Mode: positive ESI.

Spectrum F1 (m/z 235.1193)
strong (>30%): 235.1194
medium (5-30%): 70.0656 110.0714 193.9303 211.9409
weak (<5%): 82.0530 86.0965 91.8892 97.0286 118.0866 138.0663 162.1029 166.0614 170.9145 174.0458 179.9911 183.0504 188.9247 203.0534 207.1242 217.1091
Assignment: Likely Cyclo(his-pro), O=C1C(Cc2cnc[nH]2)N=C(O)C2CCCN12 (C11H14N4O2, [M+H]+). Likely class: Carboxylic acids and derivatives. It comes off at 42 s.
Structure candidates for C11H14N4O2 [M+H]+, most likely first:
- Cyclo(his-pro), O=C1C(Cc2cnc[nH]2)N=C(O)C2CCCN12: 0.75
- none of these: 0.25
Assigned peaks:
- 70.0656: C4H8N+ pyrrolinium (proline/pyrrolidine immonium)
- 86.0965: C5H12N+
- 97.0286: C5H5O2+
- 110.0714: C5H8N3+ histidine immonium
- 118.0866: C5H12NO2+
- 138.0663: C6H8N3O+ (C5H7NO lost)
- 162.1029: C9H12N3+ (C2H3NO2 lost)
- 166.0614: C7H8N3O2+ (C4H7N lost)
- 207.1242: C10H15N4O+ (CO lost)
- 217.1091: C11H13N4O+ (H2O lost)
- 235.1194: C11H15N4O2+ precursor

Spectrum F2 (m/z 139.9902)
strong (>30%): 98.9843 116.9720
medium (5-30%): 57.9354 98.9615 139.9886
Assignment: Likely inorganic or metal-containing ion. It comes off at 543 s.

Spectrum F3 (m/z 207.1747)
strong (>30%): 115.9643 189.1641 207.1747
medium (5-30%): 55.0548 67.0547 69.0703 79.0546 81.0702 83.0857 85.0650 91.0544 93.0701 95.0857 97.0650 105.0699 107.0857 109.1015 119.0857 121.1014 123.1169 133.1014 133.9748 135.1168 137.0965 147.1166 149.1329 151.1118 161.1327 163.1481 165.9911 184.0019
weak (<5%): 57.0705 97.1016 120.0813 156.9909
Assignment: Ion formula C14H23O+; adduct and structure open. It comes off at 544 s.
Assigned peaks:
- 55.0548: C4H7+
- 57.0705: C4H9+
- 67.0547: C5H7+
- 69.0703: C5H9+
- 79.0546: C6H7+
- 81.0702: C6H9+
- 83.0857: C6H11+
- 85.0650: C5H9O+
- 91.0544: C7H7+
- 93.0701: C7H9+
- 95.0857: C7H11+
- 97.0650: C6H9O+
- 97.1016: C7H13+
- 105.0699: C8H9+
- 107.0857: C8H11+
- 109.1015: C8H13+ (C6H10O lost)
- 119.0857: C9H11+ (C5H12O lost)
- 121.1014: C9H13+ (C5H10O lost)
- 123.1169: C9H15+ (C5H8O lost)
- 133.1014: C10H13+ (C4H10O lost)
- 135.1168: C10H15+ (C4H8O lost)
- 137.0965: C9H13O+ (C5H10 lost)
- 147.1166: C11H15+ (C3H8O lost)
- 149.1329: C11H17+ (C3H6O lost)
- 151.1118: C10H15O+ (C4H8 lost)
- 161.1327: C12H17+ (C2H6O lost)
- 163.1481: C12H19+ (C2H4O lost)
- 189.1641: C14H21+ (H2O lost)
- 207.1747: C14H23O+ precursor

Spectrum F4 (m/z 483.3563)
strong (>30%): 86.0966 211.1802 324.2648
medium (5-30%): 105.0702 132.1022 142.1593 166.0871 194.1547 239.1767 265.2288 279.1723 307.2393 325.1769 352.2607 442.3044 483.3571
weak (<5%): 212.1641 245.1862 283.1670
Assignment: Low-mass fragments fit 166.0871 C9H12NO2+, 142.1593 C9H20N+, 132.1022 C6H14NO2+, 105.0702 C8H9+, 86.0966 C5H12N+. Often a marker: 86.0966 (leucine or isoleucine immonium); isomers are possible. It comes off at 618 s.

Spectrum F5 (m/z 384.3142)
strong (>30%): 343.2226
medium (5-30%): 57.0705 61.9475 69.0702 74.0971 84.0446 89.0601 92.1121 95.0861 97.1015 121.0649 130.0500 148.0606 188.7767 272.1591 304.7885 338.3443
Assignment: Low-mass fragments fit 148.0606 C5H10NO4+, 130.0500 C5H8NO3+, 121.0649 C8H9O+, 97.1015 C7H13+, 95.0861 C7H11+, 89.0601 C4H9O2+, 84.0446 C4H6NO+, 74.0971 C4H12N+, 69.0702 C5H9+, 57.0705 C4H9+. It comes off at 669 s.

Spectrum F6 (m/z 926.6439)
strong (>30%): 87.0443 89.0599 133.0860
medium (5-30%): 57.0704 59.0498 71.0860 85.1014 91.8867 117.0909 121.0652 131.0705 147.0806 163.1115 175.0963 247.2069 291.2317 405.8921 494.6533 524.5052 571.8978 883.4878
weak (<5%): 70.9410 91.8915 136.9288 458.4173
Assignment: Low-mass fragments fit 133.0860 C6H13O3+, 131.0705 C6H11O3+, 121.0652 C8H9O+, 117.0909 C6H13O2+, 89.0599 C4H9O2+, 87.0443 C4H7O2+, 85.1014 C6H13+, 71.0860 C5H11+, 59.0498 C3H7O+, 57.0704 C4H9+. Often a marker: 133.0860 (polyethylene glycol unit), 89.0599 (polyethylene glycol unit); isomers are possible. It comes off at 674 s.

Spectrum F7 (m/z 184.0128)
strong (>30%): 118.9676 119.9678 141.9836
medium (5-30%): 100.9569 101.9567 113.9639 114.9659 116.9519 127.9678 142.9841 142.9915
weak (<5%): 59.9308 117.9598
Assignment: Likely inorganic or metal-containing ion. It comes off at 843 s.

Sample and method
Instrument: Q Exactive
Method: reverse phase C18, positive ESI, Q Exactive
Extract: methanol-water 1:1
Material: Cheese
Study: Burger ingredients common human diet
